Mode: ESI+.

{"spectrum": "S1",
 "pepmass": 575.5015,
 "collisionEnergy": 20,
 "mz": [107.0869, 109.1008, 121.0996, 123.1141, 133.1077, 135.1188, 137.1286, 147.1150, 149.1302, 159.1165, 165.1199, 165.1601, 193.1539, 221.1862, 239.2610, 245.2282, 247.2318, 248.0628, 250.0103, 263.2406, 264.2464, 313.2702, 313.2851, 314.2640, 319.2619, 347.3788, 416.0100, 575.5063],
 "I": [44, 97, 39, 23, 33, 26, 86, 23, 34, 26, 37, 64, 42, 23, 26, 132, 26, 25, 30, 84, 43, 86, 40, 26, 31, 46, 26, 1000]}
Ion formula probably C37H67O4+. RT = 5.1 min

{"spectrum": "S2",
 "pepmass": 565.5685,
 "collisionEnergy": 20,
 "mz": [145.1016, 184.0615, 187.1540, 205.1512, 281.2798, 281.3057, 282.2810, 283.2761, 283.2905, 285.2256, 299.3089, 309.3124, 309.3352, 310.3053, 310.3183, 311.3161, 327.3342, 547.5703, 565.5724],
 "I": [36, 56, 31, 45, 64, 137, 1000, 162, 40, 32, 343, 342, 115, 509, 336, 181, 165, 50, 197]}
The ion is C36H73N2O2+. This scan alone may not settle the call. RT = 5.2 min

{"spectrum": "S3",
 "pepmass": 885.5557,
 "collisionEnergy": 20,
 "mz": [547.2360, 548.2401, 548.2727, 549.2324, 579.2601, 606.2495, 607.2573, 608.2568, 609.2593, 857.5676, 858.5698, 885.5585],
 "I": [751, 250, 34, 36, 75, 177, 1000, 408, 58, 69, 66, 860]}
Ion C55H73N4O6+, likely [M+H]+ of C55H72N4O6; structure open. Likely class: Tetrapyrroles and derivatives. Confidence 0.90. RT = 5.2 min.
Chance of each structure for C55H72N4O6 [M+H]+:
C=CC1=C(C)C2=NC1=CC1=NC(=C(CC)C1=CO)C=c1[nH]c3c(c1C)C(=O)C(C(=O)OC)C=3C1=NC(=C2)C(C)C1CCC(=O)OCC=C(C)CCCC(C)CCCC(C)CCCC(C)C: 0.30
C=CC1=C(C)C2=NC1=CC1=NC(=CC3=NC4=C(C5=NC(=C2)C(C)C5CCC(=O)OCC=C(C)CCCC(C)CCCC(C)CCCC(C)C)C(O)(C(=O)OC)C(=O)C4=C3C)C(CC)=C1C: 0.07
C=CC1=C2C=C3N=C(C=c4[nH]c5c(c4C)C(=O)C(C(=O)OC)C=5C4=NC(=CC(=N2)C1=CO)C(C)C4CCC(=O)OCC=C(C)CCCC(C)CCCC(C)CCCC(C)C)C(CC)=C3C: 0.04
not listed: 0.59
Assigned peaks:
m/z 885.5585 precursor
m/z 607.2573 C35H35N4O6+
m/z 579.2601 C34H35N4O5+
m/z 547.2360 C33H31N4O4+

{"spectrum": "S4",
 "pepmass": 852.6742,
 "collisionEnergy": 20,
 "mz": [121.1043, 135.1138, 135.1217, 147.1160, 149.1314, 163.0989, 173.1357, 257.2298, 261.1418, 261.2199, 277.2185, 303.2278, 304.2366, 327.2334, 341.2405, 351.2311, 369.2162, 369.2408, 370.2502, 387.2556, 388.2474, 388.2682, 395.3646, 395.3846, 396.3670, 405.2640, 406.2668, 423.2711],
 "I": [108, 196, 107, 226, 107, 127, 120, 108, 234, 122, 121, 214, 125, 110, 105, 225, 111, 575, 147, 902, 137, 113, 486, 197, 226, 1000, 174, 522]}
Ion formula probably C53H90NO7+. This scan alone may not settle the call. Confidence 0.81. RT = 5.4 min.
Assigned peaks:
m/z 405.2640 C24H37O5+
m/z 395.3646 C29H47+
m/z 388.2682 C20H38NO6+
m/z 388.2474 C23H34NO4+
m/z 369.2408 C24H33O3+
m/z 351.2311 C24H31O2+
m/z 327.2334 C22H31O2+
m/z 277.2185 C18H29O2+
m/z 261.2199 C18H29O+
m/z 149.1314 C11H17+
m/z 147.1160 C11H15+

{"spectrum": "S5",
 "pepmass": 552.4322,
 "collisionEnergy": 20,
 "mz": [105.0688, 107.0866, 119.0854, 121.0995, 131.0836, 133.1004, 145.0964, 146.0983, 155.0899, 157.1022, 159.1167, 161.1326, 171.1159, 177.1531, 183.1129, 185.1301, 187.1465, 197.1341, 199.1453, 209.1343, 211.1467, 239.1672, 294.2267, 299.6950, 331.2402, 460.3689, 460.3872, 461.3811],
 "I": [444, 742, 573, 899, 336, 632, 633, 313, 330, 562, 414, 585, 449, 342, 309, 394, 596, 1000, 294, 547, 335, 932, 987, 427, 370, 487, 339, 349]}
By mass alone: 161.1326 C12H17+, 159.1167 C12H15+, 157.1022 C12H13+, 145.0964 C6H13N2O2+, 119.0854 C9H11+, 107.0866 C8H11+. RT = 5.4 min

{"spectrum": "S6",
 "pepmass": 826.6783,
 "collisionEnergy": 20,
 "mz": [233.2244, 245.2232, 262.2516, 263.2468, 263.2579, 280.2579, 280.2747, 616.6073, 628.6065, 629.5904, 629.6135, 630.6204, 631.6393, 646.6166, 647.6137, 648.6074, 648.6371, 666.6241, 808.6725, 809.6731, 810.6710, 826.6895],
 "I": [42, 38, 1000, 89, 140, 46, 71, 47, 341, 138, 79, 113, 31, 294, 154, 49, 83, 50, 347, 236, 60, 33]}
Tentatively the lipid HexCer 42:2;O3 (C48H91NO9, [M+H]+). Confidence 0.65. RT = 5.4 min.
Assigned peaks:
m/z 808.6725 C48H90NO8+
m/z 666.6241 C45H80NO2+
m/z 648.6074 C45H78NO+
m/z 647.6137 C46H79O+
m/z 646.6166 C42H80NO3+
m/z 630.6204 C42H80NO2+
m/z 629.5904 C42H77O3+
m/z 628.6065 C42H78NO2+
m/z 616.6073 C41H78NO2+
m/z 262.2516 C18H32N+

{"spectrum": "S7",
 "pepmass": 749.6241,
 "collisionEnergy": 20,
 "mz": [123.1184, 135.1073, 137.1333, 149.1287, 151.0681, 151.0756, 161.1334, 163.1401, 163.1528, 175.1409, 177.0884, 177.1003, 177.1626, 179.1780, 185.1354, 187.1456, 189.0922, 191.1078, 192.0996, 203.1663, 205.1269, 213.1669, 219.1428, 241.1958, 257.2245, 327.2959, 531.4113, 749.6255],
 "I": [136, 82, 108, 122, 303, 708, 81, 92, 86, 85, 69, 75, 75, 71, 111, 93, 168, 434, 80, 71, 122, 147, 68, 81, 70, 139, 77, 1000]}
Ion formula probably C53H81O2+. This scan alone may not settle the call. RT = 5.5 min

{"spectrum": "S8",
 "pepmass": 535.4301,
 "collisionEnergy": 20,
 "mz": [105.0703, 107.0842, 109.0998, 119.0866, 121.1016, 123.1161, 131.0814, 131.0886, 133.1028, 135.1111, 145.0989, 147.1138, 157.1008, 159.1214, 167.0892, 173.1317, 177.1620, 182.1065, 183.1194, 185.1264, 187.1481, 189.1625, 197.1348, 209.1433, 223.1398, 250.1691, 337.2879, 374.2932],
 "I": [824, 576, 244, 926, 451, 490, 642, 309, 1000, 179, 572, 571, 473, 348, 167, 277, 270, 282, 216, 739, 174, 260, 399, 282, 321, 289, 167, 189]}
Ion formula probably C40H55+. This scan alone may not settle the call. Much of the strong signal is not assigned to this ion. RT = 5.5 min

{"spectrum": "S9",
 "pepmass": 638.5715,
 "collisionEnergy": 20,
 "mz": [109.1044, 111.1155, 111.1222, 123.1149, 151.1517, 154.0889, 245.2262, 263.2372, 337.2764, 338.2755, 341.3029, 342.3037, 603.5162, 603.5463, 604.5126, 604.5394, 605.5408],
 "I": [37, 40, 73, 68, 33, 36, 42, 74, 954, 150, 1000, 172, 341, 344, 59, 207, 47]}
The ion is C39H76NO5+. Likely class: Glycerolipids. This scan alone may not settle the call. Confidence 0.93. RT = 5.6 min.
Assigned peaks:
m/z 341.3029 C21H41O3+
m/z 263.2372 C18H31O+
m/z 245.2262 C18H29+

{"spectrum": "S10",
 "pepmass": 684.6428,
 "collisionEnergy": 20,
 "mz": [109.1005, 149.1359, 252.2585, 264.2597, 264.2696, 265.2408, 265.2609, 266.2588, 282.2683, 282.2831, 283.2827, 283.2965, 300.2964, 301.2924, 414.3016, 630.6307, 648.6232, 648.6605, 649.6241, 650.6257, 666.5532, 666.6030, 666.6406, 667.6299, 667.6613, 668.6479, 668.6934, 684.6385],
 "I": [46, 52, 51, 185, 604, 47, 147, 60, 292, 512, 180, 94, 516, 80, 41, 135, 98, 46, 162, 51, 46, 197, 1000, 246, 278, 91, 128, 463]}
The ion is C42H86NO5+. This scan alone may not settle the call. Much of the strong signal is not assigned to this ion. RT = 5.9 min

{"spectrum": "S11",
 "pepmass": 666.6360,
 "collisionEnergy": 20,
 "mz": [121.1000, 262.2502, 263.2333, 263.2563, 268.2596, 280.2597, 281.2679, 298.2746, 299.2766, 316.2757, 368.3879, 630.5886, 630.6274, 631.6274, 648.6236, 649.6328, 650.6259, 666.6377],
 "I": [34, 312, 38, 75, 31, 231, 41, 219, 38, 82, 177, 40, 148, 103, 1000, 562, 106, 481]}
Tentatively the lipid Cer 42:1;O3 (C42H83NO4, [M+H]+). Confidence 0.53. RT = 5.9 min.
Assigned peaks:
m/z 666.6377 precursor
m/z 648.6236 C42H82NO3+
m/z 368.3879 C24H50NO+
m/z 298.2746 C18H36NO2+

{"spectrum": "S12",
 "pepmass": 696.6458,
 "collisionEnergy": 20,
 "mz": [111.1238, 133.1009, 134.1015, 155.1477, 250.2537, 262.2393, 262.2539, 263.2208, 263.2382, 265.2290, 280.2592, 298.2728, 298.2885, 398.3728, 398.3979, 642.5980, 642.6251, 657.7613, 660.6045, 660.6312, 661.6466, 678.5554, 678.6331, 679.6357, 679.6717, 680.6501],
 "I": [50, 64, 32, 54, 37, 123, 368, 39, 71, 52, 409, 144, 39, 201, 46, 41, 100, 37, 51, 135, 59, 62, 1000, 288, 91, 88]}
The ion is C43H86NO5+. This scan alone may not settle the call. RT = 6.0 min

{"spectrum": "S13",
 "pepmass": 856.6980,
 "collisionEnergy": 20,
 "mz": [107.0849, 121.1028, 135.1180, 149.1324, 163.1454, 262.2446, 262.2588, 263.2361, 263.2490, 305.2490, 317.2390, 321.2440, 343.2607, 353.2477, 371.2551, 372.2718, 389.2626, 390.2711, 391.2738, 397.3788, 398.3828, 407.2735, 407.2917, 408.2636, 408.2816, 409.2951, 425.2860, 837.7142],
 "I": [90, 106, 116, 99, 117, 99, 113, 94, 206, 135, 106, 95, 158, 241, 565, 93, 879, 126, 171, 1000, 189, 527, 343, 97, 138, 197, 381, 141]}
The ion is C53H94NO7+. RT = 6.0 min

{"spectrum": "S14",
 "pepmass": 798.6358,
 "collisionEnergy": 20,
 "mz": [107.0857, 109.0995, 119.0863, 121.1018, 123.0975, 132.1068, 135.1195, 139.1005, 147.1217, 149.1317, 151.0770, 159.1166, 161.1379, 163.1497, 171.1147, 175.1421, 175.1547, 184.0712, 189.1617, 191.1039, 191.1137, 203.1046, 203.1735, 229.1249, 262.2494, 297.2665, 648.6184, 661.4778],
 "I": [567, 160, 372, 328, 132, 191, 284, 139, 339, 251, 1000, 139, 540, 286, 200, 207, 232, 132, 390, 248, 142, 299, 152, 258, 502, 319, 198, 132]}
The ion is C46H88NO9+. This scan alone may not settle the call. Much of the strong signal is not assigned to this ion. RT = 6.0 min

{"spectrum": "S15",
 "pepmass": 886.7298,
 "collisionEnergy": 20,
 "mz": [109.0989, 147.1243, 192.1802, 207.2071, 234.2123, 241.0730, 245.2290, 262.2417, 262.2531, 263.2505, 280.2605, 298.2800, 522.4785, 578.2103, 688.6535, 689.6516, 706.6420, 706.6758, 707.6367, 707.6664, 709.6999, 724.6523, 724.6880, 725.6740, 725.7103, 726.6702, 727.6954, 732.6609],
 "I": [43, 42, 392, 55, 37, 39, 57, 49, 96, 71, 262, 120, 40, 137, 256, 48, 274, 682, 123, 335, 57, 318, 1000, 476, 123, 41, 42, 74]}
Tentatively the lipid HexCer 45:1;O4 (C51H99NO10, [M+H]+). Confidence 0.61. RT = 6.0 min.
Assigned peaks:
m/z 727.6954 C49H91O3+
m/z 726.6702 C48H88NO3+
m/z 707.6664 C49H87O2+
m/z 707.6367 C48H83O3+
m/z 706.6758 C45H88NO4+
m/z 262.2531 C18H32N+

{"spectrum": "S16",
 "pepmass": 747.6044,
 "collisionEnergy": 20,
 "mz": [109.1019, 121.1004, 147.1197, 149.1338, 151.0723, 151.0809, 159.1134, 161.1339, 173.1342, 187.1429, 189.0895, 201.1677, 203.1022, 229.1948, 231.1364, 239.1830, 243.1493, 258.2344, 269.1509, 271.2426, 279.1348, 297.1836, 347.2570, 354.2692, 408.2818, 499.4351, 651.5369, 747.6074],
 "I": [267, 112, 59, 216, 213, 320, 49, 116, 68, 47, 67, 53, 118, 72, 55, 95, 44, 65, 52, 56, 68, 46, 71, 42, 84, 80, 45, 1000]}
By mass alone: 149.1338 C11H17+, 109.1019 C8H13+. RT = 6.1 min

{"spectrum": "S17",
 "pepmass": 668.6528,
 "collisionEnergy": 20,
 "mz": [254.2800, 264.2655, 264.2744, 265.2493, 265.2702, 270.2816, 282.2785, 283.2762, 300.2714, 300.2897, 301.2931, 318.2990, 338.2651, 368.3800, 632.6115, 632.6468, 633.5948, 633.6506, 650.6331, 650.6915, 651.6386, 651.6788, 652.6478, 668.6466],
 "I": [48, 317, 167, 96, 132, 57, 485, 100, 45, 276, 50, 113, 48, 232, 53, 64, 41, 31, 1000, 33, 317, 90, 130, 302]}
The ion is C42H86NO4+. This scan alone may not settle the call. RT = 6.1 min

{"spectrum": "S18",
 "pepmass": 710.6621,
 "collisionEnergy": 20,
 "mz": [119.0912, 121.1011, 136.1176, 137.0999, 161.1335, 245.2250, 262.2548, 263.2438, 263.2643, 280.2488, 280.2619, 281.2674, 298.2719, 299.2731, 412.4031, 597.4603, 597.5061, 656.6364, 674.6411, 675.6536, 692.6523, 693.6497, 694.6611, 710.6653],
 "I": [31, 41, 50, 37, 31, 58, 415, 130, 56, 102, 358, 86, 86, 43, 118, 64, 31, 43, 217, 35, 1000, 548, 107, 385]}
Ion C44H88NO5+, likely [M+H]+ of C44H87NO5; structure open. Likely class: Sphingolipids. Confidence 0.92. RT = 6.2 min.
Assigned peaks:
m/z 710.6653 precursor
m/z 692.6523 C44H86NO4+
m/z 674.6411 C44H84NO3+
m/z 656.6364 C44H82NO2+
m/z 299.2731 C22H35+
m/z 298.2719 C18H36NO2+
m/z 280.2619 C18H34NO+
m/z 262.2548 C18H32N+
m/z 245.2250 C18H29+

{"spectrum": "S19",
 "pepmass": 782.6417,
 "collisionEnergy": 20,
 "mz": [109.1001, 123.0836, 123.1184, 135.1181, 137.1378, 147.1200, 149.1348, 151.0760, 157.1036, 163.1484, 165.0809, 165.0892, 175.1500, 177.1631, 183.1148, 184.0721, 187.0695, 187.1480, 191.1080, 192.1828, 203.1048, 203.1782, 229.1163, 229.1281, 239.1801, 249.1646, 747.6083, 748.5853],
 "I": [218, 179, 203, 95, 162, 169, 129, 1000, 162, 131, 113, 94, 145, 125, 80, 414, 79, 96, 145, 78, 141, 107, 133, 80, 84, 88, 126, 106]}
Neutral losses: H2O + NH3 to 747.6083. By mass alone: 163.1484 C12H19+, 135.1181 C10H15+. RT = 6.2 min

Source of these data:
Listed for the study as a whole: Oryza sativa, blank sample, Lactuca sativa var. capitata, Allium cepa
Instrument: Waters Xevo G2 Q-Tof
Run details: tissue: leaf, stem; organism: Cucumis melo var. cantalupo; growth med: soil (promix and vermiculite); cultivar: Lennon
Study: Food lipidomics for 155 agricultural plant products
